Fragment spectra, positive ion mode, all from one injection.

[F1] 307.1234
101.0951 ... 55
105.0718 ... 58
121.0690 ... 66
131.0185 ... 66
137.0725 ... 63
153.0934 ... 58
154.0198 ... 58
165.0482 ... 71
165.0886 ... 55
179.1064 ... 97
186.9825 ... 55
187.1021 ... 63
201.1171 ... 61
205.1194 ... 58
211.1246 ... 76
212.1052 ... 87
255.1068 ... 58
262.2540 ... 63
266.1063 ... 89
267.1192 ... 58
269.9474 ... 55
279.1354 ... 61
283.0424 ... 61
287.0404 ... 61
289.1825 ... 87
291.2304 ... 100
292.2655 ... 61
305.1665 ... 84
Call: Tentative composition C14H19N4O2S+. The call may need more than this one scan. Retention time: 298 s.

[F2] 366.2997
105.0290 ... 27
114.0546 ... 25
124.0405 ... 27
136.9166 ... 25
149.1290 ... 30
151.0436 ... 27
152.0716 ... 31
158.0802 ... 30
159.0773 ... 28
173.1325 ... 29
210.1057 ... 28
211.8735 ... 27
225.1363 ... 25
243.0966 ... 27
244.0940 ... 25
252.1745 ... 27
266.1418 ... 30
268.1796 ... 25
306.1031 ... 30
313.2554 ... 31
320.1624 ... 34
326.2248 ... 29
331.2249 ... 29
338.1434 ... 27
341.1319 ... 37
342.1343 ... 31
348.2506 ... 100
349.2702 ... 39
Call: Tentative composition C22H40NO3+. Retention time: 332 s.

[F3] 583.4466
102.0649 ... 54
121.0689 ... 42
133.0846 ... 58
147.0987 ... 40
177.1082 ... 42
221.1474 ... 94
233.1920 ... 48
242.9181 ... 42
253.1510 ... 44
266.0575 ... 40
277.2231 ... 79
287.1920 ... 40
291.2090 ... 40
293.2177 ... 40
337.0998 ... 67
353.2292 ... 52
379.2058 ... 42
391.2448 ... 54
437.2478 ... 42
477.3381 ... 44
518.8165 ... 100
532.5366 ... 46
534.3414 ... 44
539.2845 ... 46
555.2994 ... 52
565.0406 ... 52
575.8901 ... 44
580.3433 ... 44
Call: Tentative composition C30H63O10+. A better scan would help confirm this. Retention time: 359 s.

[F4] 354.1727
105.0336 ... 100 (C7H5O+)
106.0375 ... 22
115.0762 ... 12 (C6H11O2+)
155.1150 ... 14
163.0733 ... 31 (C10H11O2+)
173.0212 ... 12
177.1559 ... 12
235.0648 ... 12
255.1006 ... 15 (C16H15O3+)
263.0897 ... 17
279.2467 ... 14
281.1067 ... 13
285.1001 ... 11
293.1268 ... 13
309.2811 ... 11
312.2218 ... 10
313.1843 ... 16
331.1861 ... 7
335.1375 ... 12
343.1086 ... 12
352.1727 ... 11
Call: Tentative composition C21H24NO4+. A better scan would help confirm this. Estimated probability 0.69. Retention time: 365 s.

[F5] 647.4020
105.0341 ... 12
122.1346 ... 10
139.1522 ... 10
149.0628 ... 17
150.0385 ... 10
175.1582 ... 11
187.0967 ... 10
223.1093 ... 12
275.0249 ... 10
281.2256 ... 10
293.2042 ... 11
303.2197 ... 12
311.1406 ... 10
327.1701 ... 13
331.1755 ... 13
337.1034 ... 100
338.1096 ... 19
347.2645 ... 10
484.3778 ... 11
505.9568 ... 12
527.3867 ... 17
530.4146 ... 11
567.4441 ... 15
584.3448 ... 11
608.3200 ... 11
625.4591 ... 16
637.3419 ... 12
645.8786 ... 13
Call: Tentative composition C30H63O12S+. This ion alone may not settle the call. Retention time: 455 s.

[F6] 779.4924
99.0781 ... 22 (C6H11O+)
149.0644 ... 34
157.1223 ... 34 (C9H17O2+)
185.1356 ... 30
239.0797 ... 23 (C14H16KO+)
245.1328 ... 26 (C19H17+)
310.1805 ... 29
399.3212 ... 23 (C27H43O2+)
412.3065 ... 30
430.9224 ... 24
479.2953 ... 23
541.2722 ... 27
612.6631 ... 31
616.4388 ... 26
657.4464 ... 23 (C36H65O10+)
659.4751 ... 100
660.4750 ... 40
661.4954 ... 22
663.4658 ... 22 (C35H67O11+)
677.4760 ... 24 (C36H69O11+)
678.4866 ... 58
679.4816 ... 80
680.4954 ... 20
703.3239 ... 23
759.5291 ... 22
762.1890 ... 22
775.5477 ... 27
776.9548 ... 23
Call: Tentative composition C38H76KO13+. This ion alone may not settle the call. Estimated probability 0.63. Retention time: 457 s.

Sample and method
Sample origin: Homo sapiens
Acquired on: maXis
Material: skin swab
Study: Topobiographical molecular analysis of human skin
